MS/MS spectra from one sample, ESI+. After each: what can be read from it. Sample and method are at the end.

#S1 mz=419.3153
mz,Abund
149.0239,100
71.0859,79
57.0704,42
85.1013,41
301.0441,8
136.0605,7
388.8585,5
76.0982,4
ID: Formula candidates: C26H43O4+ 0.89. The first would be C26H42O4 as [M+H]+. Assuming C26H43O4+: fragments: 149.0239 C8H5O3+, 85.1013 C6H13+, 71.0859 C5H11+, 57.0704 C4H9+. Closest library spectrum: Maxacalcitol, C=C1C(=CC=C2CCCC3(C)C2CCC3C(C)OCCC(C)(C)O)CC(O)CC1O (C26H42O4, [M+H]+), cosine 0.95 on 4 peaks; too weak to name it.

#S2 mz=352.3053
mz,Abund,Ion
89.0598,100,
57.0704,33,C4H9+
71.0859,32,C5H11+
133.0860,28,
85.1015,28,C6H13+
136.0622,15,
286.8947,13,
301.0329,12,
179.0342,10,
195.1235,10,C8H19O5+
ID: [M+NH4]+ of C18H38O5; a weak lead is 2-[2-[2-(2-decoxyethoxy)ethoxy]ethoxy]ethanol, CCCCCCCCCCOCCOCCOCCOCCO or something close to it. Class: Organooxygen compounds. Confidence 0.51.
Structure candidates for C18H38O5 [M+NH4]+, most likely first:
- 2-[2-[2-(2-decoxyethoxy)ethoxy]ethoxy]ethanol, CCCCCCCCCCOCCOCCOCCOCCO, p=0.41
- 2-[2-[2-[2-(8-methylnonoxy)ethoxy]ethoxy]ethoxy]ethanol, CC(C)CCCCCCCOCCOCCOCCOCCO, p=0.07
- 2-[2-[2-[2-(3-methylnonoxy)ethoxy]ethoxy]ethoxy]ethanol, CCCCCCC(C)CCOCCOCCOCCOCCO, p=0.06
- other, p=0.46

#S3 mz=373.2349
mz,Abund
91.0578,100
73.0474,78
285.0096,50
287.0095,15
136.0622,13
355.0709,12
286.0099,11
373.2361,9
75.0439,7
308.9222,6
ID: Likely siloxane background ion. Confidence 0.95.

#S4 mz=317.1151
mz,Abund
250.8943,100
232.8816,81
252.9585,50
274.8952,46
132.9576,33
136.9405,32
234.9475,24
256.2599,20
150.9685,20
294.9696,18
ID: No annotation.

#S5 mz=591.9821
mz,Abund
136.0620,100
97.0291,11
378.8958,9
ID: Small ions: 136.0620 C5H6N5+, 97.0291 C5H5O2+.

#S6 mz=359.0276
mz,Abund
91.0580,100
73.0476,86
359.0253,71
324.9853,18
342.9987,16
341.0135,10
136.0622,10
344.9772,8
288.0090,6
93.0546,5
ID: Small ions: 136.0622 C5H6N5+, 93.0546 C3H9O3+.

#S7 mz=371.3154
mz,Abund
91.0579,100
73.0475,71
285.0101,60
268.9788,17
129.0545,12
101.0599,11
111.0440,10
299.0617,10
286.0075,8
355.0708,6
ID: The ion is C22H43O4+. Some main peaks are unassigned, so the spectrum may be mixed.

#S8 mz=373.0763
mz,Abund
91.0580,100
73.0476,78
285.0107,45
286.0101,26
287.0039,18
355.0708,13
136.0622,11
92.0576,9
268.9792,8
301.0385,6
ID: Likely siloxane background ion. Confidence 0.95.

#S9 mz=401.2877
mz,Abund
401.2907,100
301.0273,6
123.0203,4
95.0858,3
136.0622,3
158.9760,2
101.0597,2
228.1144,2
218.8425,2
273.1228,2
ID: Ion formula probably C20H42NaO6+. Another ion of the same compound would help confirm this.

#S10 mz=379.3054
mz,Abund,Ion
89.0605,100,C4H9O2+
316.9368,45,
136.0618,39,
57.0703,32,C4H9+
298.9297,29,
71.0858,26,C5H11+
85.1014,26,C6H13+
133.0861,26,C6H13O3+
300.8871,15,
236.9747,14,
ID: [M+H]+ of C20H42O6; a weak lead is 2-[2-[2-[2-(2-decoxyethoxy)ethoxy]ethoxy]ethoxy]ethanol, CCCCCCCCCCOCCOCCOCCOCCOCCO or something close to it. Class: Organooxygen compounds. Confidence 0.53.
Structure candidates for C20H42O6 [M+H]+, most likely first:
- 2-[2-[2-[2-(2-decoxyethoxy)ethoxy]ethoxy]ethoxy]ethanol, CCCCCCCCCCOCCOCCOCCOCCOCCO, p=0.53
- CCCCCCC(C)CCOCCOCCOCCOCCOCCO, p=0.04
- CCCCCCCCC(C)OCCOCCOCCOCCOCCO, p=0.03
- other, p=0.40

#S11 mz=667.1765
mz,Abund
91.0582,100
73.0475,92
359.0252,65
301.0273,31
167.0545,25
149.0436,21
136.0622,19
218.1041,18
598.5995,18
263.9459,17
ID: Likely siloxane background ion. Confidence 0.95.

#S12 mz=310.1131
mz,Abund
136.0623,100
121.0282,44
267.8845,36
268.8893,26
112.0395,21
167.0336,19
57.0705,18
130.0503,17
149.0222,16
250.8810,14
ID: Losses from the precursor: C6H12O6 to 130.0503. Small ions: 136.0623 C5H6N5+, 130.0503 C5H8NO3+, 112.0395 C5H6NO2+, 57.0705 C4H9+.

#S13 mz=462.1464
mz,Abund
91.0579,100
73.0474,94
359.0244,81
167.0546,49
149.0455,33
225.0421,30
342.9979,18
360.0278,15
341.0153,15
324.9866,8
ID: Likely siloxane background ion. Confidence 0.95.

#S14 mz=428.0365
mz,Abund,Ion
136.0622,100,C5H6N5+
91.0579,19,
73.0475,17,
359.0254,11,
167.0546,9,
149.0457,7,
97.0293,4,C5H5O2+
348.0737,3,
ID: [M+H]+ of C10H15N5O10P2; probably Adenosine 5'-diphosphate, Nc1ncnc2c1ncn2C1OC(COP(=O)(O)OP(=O)(O)O)C(O)C1O or a near isomer. Confidence 0.72.
Structure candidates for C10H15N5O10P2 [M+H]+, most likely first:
- Adenosine 3',5'-diphosphate, Nc1ncnc2c1ncn2C1OC(COP(=O)(O)O)C(OP(=O)(O)O)C1O, p=0.23
- Adenosine 5'-diphosphate, Nc1ncnc2c1ncn2C1OC(COP(=O)(O)OP(=O)(O)O)C(O)C1O, p=0.11
- adenosine-2'-5'-diphosphate, Nc1ncnc2c1ncn2C1OC(COP(=O)(O)O)C(O)C1OP(=O)(O)O, p=0.05
- Nc1ncnc2c1ncn2C1OC(COP(=O)(O)O)C(O)(P(=O)(O)O)C1O, p=0.05
- other, p=0.56

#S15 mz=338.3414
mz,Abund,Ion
69.0703,100,C5H9+
97.1020,76,C7H13+
57.0705,75,C4H9+
83.0858,73,C6H11+
95.0858,65,C7H11+
81.0705,59,C6H9+
55.0548,41,C4H7+
272.9194,38,
109.1017,38,C8H13+
163.0395,38,
ID: A weak lead: FA 22:1 amide, C22H43NO, [M+H]+. Confidence 0.56.

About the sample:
Organism listed for the study: Rattus norvegicus
Mass spectrometer: Thermo Q Exactive HF-X Orbitrap
Preparation in this study: Cells washed with PBS, quenched in methanol, extracted with methanol:water 4:1 by freeze-thaw, reconstituted in methanol:water 7:3. HSS T3 reversed-phase UPLC, Q Exactive HF-X, positive and negative ESI, full scan m/z 75-1000 with data-dependent MS2.
Method: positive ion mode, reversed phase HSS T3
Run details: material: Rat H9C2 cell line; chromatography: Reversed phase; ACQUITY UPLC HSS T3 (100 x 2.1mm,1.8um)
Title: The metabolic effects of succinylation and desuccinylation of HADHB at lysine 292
